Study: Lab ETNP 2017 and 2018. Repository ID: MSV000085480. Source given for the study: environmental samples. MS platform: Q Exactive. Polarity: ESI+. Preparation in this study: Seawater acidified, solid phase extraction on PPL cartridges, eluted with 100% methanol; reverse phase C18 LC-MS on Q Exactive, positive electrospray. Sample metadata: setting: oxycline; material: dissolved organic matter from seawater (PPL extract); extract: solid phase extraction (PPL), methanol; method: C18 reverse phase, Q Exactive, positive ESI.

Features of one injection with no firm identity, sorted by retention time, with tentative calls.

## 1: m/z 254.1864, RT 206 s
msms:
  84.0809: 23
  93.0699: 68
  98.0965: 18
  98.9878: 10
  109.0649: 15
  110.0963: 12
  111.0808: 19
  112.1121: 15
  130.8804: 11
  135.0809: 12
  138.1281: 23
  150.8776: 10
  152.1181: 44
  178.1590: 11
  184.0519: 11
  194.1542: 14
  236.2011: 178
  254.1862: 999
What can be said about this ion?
Tentative composition C13H24N3O2+. This ion alone may not settle the call.
Peak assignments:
  254.1862 = C13H24N3O2+ precursor
  194.1542 = C12H20NO+
  178.1590 = C12H20N+
  152.1181 = C8H14N3+
  138.1281 = C9H16N+
  135.0809 = C9H11O+
  112.1121 = C7H14N+
  111.0808 = C7H11O+
  110.0963 = C7H12N+
  109.0649 = C7H9O+
  98.0965 = C6H12N+
  93.0699 = C7H9+
  84.0809 = C5H10N+

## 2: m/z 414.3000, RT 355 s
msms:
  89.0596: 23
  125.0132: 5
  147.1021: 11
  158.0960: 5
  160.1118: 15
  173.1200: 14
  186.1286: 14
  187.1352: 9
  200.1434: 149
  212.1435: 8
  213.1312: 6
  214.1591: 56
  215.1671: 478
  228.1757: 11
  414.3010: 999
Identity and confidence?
Tentative composition C26H40NO3+.
Peak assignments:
  414.3010 = C26H40NO3+ precursor
  215.1671 = C15H21N+•
  214.1591 = C15H20N+
  200.1434 = C14H18N+

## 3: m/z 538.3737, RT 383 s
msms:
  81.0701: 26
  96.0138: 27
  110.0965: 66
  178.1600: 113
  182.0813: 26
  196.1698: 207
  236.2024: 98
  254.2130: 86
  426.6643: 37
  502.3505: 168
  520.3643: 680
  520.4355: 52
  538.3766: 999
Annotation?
Tentative composition C30H52NO7+.
Peak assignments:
  538.3766 = C30H52NO7+ precursor
  520.3643 = C30H50NO6+
  196.1698 = C12H22NO+
  178.1600 = C12H20N+
  110.0965 = C7H12N+

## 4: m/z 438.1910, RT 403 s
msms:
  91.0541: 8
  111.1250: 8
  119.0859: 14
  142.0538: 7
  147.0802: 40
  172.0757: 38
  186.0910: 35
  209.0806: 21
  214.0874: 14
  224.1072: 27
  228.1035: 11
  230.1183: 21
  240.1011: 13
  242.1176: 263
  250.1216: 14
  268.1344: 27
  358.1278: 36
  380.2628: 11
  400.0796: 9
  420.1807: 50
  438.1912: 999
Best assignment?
Tentative composition C25H28NO6+.
Peak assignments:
  438.1912 = C25H28NO6+ precursor
  420.1807 = C25H26NO5+
  358.1278 = C19H20NO6+
  268.1344 = C17H18NO2+
  242.1176 = C15H16NO2+
  240.1011 = C15H14NO2+
  230.1183 = C14H16NO2+
  224.1072 = C15H14NO+
  209.0806 = C11H13O4+
  186.0910 = C12H12NO+
  172.0757 = C11H10NO+
  147.0802 = C10H11O+
  119.0859 = C9H11+
Possible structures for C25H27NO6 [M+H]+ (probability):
  0.12 COC1=C(C)C(=O)OC1=C1OC23OC4CC(C2C1C)N1CCC3C41C=CC=CC=CC=O
  0.88 none of these

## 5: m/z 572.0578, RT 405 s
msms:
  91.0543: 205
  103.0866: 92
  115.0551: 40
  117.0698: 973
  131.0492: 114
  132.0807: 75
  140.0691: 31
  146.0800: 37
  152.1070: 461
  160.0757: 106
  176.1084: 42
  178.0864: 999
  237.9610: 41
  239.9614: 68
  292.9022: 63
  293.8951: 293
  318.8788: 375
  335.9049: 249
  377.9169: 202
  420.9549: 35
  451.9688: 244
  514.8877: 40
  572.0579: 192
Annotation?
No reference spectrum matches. No formula scored well. Small ions: 152.1070 C9H14NO+, 132.0807 C9H10N+, 117.0698 C9H9+, 103.0866 C4H11N2O+, 91.0543 C7H7+. Commonly read as 91.0543 (benzyl or tropylium), though other structures fit.

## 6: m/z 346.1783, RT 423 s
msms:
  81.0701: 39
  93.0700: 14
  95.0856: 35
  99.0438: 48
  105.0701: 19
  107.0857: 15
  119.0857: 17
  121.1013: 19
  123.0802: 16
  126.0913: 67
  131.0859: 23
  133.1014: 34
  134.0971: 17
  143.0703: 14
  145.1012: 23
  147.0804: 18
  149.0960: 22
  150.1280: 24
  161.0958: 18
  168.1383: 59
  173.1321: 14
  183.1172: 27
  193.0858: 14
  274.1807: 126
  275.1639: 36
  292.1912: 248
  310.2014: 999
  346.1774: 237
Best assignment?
Tentative composition C17H29ClNO4+.
Peak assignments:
  346.1774 = C17H29ClNO4+ precursor
  310.2014 = C17H28NO4+
  292.1912 = C17H26NO3+
  274.1807 = C17H24NO2+
  168.1383 = C10H18NO+
  126.0913 = C7H12NO+
  99.0438 = C5H7O2+

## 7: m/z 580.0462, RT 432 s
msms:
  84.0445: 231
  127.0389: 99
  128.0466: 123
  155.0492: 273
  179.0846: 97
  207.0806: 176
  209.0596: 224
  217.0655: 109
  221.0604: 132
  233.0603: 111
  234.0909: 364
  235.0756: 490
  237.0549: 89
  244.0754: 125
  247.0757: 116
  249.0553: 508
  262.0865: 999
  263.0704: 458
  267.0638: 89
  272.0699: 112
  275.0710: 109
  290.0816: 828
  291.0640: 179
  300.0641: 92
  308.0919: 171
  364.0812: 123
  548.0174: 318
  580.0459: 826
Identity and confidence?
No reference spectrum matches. No formula scored well. Small ions: 127.0389 C6H7O3+, 84.0445 C4H6NO+. Commonly read as 84.0445 (glutamate or glutamine fragment), though other structures fit.

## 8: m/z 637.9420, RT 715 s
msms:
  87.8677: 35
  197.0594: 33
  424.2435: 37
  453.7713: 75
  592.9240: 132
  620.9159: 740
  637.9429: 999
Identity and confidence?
Likely inorganic or metal-containing ion.
